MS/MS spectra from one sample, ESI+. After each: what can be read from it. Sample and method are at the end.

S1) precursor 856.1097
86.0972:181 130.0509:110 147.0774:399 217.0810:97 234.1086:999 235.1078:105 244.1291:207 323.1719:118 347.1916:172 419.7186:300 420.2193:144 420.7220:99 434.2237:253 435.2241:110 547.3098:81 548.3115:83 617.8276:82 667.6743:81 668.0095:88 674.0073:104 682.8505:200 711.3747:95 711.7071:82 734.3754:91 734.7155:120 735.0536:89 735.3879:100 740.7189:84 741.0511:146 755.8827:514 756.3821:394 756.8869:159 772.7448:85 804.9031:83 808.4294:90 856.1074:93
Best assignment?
By mass alone: 130.0509 C5H8NO3+, 86.0972 C5H12N+. RT = 4.9 min

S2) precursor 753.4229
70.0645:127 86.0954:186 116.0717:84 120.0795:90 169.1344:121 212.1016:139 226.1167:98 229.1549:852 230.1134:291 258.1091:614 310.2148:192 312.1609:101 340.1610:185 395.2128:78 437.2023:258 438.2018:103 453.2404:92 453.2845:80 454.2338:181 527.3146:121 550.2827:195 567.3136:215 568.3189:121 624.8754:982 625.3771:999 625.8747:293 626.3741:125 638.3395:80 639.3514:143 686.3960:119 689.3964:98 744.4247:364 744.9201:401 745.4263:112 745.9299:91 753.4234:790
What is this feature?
By mass alone: 116.0717 C5H10NO2+, 70.0645 C4H8N+. RT = 4.9 min

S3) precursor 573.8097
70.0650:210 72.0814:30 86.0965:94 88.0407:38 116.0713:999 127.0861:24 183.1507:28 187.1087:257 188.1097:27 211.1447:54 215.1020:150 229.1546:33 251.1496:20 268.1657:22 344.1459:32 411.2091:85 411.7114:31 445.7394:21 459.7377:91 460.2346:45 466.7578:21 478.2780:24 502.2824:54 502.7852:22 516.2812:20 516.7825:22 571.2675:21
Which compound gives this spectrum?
By mass alone: 116.0713 C5H10NO2+, 86.0965 C5H12N+, 70.0650 C4H8N+. RT = 4.8 min

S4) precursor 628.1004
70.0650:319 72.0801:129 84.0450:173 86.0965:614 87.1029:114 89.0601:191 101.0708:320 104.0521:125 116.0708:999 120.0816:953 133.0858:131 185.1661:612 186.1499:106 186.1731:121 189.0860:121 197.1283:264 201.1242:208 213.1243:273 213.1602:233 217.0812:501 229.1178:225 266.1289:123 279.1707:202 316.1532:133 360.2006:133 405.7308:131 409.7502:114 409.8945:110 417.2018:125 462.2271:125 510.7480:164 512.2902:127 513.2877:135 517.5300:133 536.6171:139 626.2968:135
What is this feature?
By mass alone: 120.0816 C8H10N+, 116.0708 C5H10NO2+, 101.0708 C4H9N2O+, 89.0601 C4H9O2+, 86.0965 C5H12N+, 84.0450 C4H6NO+, 72.0801 C4H10N+, 70.0650 C4H8N+. RT = 4.9 min

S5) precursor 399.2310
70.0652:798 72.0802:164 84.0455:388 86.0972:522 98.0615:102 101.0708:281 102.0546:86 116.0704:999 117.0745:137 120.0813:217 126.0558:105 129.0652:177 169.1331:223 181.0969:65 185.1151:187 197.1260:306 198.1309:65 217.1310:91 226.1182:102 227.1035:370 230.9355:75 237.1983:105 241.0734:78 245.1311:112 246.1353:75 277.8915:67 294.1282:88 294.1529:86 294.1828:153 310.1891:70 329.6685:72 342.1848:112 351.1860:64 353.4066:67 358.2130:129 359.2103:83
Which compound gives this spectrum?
Candidate ion formulas, none certain: C20H35N2O4S+ (83% of fragment height). By mass alone: 126.0558 C6H8NO2+, 120.0813 C8H10N+, 116.0704 C5H10NO2+, 102.0546 C4H8NO2+, 101.0708 C4H9N2O+, 86.0972 C5H12N+, 84.0455 C4H6NO+, 72.0802 C4H10N+, 70.0652 C4H8N+. RT = 4.8 min

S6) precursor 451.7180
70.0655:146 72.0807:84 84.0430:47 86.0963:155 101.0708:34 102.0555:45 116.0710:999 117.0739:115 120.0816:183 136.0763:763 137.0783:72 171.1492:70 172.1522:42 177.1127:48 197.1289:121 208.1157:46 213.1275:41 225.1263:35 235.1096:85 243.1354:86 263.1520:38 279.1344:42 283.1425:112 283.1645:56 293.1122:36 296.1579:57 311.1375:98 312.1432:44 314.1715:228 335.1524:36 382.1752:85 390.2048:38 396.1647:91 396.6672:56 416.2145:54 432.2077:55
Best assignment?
By mass alone: 120.0816 C8H10N+, 116.0710 C5H10NO2+, 86.0963 C5H12N+, 72.0807 C4H10N+, 70.0655 C4H8N+. RT = 4.9 min

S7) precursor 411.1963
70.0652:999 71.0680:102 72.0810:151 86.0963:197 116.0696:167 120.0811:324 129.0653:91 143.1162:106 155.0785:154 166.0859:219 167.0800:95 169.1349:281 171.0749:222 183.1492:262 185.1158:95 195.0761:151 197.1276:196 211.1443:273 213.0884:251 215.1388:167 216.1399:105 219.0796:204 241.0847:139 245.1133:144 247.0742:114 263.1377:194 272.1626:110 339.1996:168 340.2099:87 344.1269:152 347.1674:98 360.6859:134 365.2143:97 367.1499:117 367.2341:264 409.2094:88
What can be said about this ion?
By mass alone: 169.1349 C9H17N2O+, 120.0811 C8H10N+, 86.0963 C5H12N+, 72.0810 C4H10N+, 70.0652 C4H8N+. RT = 4.8 min

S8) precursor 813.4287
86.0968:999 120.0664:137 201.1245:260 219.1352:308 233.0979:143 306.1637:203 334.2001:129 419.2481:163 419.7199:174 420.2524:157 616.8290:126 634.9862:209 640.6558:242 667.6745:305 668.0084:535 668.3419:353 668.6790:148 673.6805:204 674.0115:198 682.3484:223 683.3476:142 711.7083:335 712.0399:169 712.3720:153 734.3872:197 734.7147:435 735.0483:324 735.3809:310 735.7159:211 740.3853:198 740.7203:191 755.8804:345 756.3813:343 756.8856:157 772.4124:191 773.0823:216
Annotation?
Precursor loses C6H6 to 735.3809. By mass alone: 120.0664 C4H10NO3+, 86.0968 C5H12N+. RT = 4.9 min

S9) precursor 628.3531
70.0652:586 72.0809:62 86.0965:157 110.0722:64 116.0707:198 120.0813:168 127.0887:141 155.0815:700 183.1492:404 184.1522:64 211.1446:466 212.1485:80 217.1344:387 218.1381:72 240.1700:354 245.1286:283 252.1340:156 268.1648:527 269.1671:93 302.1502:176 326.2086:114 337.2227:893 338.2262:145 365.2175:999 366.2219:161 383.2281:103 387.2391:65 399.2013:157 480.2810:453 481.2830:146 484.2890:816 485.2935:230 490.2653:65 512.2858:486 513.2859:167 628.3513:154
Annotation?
By mass alone: 120.0813 C8H10N+, 116.0707 C5H10NO2+, 86.0965 C5H12N+, 72.0809 C4H10N+, 70.0652 C4H8N+. RT = 4.7 min

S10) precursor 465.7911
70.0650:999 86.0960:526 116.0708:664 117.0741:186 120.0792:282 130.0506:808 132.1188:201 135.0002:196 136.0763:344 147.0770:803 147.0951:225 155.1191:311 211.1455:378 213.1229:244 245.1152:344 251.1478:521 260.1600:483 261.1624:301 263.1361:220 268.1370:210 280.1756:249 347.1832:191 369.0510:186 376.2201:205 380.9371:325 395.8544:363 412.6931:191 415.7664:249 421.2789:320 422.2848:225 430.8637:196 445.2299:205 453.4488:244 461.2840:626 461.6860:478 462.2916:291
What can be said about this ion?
By mass alone: 155.1191 C8H15N2O+, 130.0506 C5H8NO3+, 116.0708 C5H10NO2+, 86.0960 C5H12N+, 70.0650 C4H8N+. RT = 4.9 min

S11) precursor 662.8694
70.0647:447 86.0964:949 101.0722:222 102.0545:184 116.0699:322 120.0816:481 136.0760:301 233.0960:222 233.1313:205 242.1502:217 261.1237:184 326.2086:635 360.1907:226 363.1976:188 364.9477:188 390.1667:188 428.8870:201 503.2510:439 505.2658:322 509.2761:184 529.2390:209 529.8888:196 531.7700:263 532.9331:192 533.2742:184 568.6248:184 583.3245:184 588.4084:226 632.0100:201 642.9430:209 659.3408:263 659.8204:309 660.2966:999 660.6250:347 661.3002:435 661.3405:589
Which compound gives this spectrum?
By mass alone: 120.0816 C8H10N+, 116.0699 C5H10NO2+, 102.0545 C4H8NO2+, 101.0722 C4H9N2O+, 86.0964 C5H12N+, 70.0647 C4H8N+. RT = 4.9 min

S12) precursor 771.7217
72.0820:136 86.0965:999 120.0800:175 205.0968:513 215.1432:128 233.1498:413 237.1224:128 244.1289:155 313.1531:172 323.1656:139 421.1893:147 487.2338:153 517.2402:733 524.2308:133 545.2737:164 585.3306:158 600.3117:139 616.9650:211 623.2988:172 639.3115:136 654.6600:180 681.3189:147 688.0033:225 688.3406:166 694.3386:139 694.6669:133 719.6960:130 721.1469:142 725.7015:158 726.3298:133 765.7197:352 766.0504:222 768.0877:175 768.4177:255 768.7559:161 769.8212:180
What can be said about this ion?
By mass alone: 86.0965 C5H12N+, 72.0820 C4H10N+. RT = 4.9 min

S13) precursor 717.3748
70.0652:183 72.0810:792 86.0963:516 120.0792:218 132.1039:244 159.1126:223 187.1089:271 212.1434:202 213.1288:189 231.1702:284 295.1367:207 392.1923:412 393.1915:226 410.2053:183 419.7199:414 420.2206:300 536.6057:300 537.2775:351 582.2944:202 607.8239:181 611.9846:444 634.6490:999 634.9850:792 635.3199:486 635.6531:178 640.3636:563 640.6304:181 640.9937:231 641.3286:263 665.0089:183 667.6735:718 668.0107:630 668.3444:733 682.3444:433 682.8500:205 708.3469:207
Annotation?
By mass alone: 86.0963 C5H12N+, 72.0810 C4H10N+, 70.0652 C4H8N+. RT = 4.7 min

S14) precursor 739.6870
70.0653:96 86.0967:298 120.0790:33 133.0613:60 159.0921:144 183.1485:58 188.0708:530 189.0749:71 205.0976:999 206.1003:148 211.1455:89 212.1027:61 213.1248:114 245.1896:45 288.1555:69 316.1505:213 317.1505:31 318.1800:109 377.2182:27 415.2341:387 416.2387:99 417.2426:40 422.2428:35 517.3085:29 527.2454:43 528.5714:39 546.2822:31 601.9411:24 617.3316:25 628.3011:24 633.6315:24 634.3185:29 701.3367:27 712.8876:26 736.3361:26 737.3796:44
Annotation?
By mass alone: 159.0921 C10H11N2+, 86.0967 C5H12N+, 70.0653 C4H8N+. RT = 4.8 min

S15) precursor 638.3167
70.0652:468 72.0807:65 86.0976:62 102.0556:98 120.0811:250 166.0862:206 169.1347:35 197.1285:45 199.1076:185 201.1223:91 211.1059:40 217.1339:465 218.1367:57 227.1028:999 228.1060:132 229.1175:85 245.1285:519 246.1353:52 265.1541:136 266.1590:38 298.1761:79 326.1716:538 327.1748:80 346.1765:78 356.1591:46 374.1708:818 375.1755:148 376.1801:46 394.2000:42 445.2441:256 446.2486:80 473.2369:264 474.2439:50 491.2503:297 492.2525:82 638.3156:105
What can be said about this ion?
Likely formula C33H43N5O8 ([M+H]+, ion C33H44N5O8+). This scan alone may not settle the call. (p = 0.92). RT = 4.9 min.
Possible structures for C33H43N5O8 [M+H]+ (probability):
  CC(C)C(NC(=O)C(CCC(=O)O)NC(=O)C1CCCN1C(=O)C(N)Cc1ccccc1)C(=O)NC(Cc1ccccc1)C(=O)O (in silico) 0.20
  none of these 0.80
Peak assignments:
  m/z 70.0652 C4H8N+
  m/z 72.0807 C4H10N+
  m/z 86.0976 C5H12N+
  m/z 102.0556 C4H8NO2+
  m/z 120.0811 C8H10N+
  m/z 166.0862 C9H12NO2+
  m/z 197.1285 C10H17N2O2+
  m/z 199.1076 C9H15N2O3+
  m/z 217.1339 C13H17N2O+
  m/z 227.1028 C10H15N2O4+
  m/z 245.1285 C14H17N2O2+
  m/z 298.1761 C14H24N3O4+
  m/z 326.1716 C15H24N3O5+
  m/z 346.1765 C18H24N3O4+
  m/z 445.2441 C23H33N4O5+
  m/z 491.2503 C24H35N4O7+
  m/z 638.3156 precursor

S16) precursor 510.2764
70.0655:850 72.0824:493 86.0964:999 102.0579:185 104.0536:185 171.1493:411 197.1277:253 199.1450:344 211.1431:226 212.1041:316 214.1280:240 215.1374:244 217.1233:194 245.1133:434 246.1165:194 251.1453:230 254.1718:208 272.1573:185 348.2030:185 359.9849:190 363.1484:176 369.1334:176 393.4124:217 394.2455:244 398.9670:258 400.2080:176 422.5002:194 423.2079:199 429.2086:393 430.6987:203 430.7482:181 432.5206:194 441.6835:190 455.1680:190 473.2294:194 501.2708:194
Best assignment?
By mass alone: 86.0964 C5H12N+, 70.0655 C4H8N+. RT = 4.8 min

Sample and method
Sample origin: Penicillium camemberti
MS platform: impact
Preparation in this study: Fungi grown alone on cheese curd agar; UPLC C18 gradient 10-100% acetonitrile over 12 min, held at 100% for 2 min; MS2 on qTOF (Bruker impact).
Run details: medium: cheese curd agar; treatment: monoculture (no partner); strain: SAM3
Data set: Fungi IKproject pooledbiologicalreplicates MS2
